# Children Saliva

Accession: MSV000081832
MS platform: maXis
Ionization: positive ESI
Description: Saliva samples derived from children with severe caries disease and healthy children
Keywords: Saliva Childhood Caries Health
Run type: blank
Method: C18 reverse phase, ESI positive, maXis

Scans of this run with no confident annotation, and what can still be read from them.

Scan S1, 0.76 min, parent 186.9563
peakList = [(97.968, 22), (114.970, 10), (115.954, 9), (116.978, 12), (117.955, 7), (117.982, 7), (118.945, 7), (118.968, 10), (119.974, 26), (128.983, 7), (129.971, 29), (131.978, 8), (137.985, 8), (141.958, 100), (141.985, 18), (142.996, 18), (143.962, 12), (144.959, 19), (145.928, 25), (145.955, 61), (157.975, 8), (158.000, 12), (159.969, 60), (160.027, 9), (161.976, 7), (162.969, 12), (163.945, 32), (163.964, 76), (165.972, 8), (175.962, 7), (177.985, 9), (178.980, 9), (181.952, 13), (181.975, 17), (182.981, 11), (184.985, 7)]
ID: Reads as inorganic or metal-containing ion.

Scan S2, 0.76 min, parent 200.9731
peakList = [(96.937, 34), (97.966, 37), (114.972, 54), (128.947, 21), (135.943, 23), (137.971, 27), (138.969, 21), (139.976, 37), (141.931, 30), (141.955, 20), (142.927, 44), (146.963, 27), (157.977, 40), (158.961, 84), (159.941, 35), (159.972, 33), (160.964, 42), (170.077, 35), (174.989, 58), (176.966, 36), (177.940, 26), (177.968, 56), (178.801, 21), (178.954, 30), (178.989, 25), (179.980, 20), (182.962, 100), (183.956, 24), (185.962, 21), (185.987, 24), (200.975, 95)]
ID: Precursor loses H2O to 182.962, C3H2O3 to 114.972.

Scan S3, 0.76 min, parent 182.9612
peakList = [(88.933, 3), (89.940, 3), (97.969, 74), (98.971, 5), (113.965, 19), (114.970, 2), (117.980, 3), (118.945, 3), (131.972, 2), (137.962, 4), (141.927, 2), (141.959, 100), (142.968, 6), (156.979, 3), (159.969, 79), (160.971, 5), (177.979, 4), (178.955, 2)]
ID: Reads as inorganic or metal-containing ion.

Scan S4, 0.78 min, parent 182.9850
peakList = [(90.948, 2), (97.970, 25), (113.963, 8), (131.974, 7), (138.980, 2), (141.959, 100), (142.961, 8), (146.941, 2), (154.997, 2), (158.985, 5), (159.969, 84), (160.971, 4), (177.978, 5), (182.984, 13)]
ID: Reads as inorganic or metal-containing ion.

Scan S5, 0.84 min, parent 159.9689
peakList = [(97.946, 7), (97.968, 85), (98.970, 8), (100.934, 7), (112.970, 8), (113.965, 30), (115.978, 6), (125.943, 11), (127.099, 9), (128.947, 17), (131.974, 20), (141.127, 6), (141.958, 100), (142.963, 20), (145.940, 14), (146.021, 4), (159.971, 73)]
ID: Reads as inorganic or metal-containing ion.

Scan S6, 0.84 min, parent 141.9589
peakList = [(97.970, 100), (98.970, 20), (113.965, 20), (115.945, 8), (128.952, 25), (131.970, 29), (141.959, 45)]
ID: Reads as inorganic or metal-containing ion.

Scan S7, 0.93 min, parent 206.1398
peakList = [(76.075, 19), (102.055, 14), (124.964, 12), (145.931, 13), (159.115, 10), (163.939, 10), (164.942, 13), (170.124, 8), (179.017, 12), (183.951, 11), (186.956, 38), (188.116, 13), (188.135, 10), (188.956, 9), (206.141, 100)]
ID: Unassigned.

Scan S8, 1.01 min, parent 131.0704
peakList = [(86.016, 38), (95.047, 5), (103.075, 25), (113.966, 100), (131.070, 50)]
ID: C6H11O3+; most likely C6H10O3 as [M+H]+. No structure assigned. Some main peaks are unassigned, so the spectrum may be mixed.

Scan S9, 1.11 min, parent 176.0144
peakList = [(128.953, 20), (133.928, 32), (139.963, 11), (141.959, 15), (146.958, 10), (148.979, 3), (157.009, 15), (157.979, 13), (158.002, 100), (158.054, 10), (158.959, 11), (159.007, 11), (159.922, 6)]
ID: Reads as inorganic or metal-containing ion. This scan alone may not settle the call.

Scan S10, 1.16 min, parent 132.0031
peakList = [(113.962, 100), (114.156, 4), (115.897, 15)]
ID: Reads as inorganic or metal-containing ion. This scan alone may not settle the call.

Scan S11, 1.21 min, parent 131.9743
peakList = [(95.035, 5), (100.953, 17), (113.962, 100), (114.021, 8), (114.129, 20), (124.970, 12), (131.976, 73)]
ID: Tentative composition C3H2NO3S+. This scan alone may not settle the call.

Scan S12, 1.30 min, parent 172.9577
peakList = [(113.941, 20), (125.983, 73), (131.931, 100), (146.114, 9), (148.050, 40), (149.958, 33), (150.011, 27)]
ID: Reads as inorganic or metal-containing ion. This scan alone may not settle the call.

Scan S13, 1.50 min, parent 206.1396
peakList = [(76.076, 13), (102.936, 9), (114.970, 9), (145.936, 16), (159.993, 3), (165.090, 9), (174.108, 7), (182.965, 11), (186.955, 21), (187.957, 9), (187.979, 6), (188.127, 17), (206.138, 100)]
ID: Tentative composition C9H20NO4+.

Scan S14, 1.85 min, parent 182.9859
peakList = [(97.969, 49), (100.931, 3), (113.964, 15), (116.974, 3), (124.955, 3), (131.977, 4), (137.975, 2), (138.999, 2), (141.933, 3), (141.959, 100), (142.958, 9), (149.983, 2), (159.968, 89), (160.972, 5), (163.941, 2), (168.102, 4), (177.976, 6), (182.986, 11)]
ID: Reads as inorganic or metal-containing ion.

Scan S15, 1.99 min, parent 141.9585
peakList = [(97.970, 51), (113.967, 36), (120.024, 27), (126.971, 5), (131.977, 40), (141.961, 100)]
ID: Reads as inorganic or metal-containing ion. This scan alone may not settle the call.

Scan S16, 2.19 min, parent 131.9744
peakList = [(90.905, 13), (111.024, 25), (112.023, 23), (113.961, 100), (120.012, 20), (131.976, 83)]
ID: Tentative composition C3H2NO3S+. This scan alone may not settle the call.
